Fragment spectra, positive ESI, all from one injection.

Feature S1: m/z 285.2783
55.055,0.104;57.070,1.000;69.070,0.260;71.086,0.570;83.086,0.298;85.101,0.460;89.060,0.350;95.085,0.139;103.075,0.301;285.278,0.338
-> [M+H]+ of C18H36O2; a weak lead is stearic acid, CCCCCCCCCCCCCCCCCC(=O)O or something close to it. Likely class: Fatty Acyls. Estimated probability 0.52. Elutes at 4 s.
Annotated peaks: 55.055 = C4H7+; 57.070 = C4H9+; 69.070 = C5H9+; 71.086 = C5H11+; 83.086 = C6H11+; 85.101 = C6H13+; 95.085 = C7H11+; 103.075 = C5H11O2+; 285.278 = precursor
Ranked candidates for C18H36O2 [M+H]+: stearic acid, CCCCCCCCCCCCCCCCCC(=O)O (0.52); ethyl hexadecanoate, CCCCCCCCCCCCCCCC(=O)OCC (0.06); not listed (0.42)

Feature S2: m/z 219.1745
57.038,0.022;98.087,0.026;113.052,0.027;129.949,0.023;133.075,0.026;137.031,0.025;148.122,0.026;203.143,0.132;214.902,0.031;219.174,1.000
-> Tentative composition C15H23O+. Elutes at 4 s.

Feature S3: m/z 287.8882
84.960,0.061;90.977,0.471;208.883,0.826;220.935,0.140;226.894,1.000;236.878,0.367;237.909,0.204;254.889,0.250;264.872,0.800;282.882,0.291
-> Likely inorganic or metal-containing ion. Estimated probability 0.80. Elutes at 7 s.

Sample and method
Mass spectrometer: Q Exactive
Study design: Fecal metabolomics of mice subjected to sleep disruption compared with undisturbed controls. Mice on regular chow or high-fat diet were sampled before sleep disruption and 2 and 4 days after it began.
Run type: blank
Data set: ONR MouseStudy
Repository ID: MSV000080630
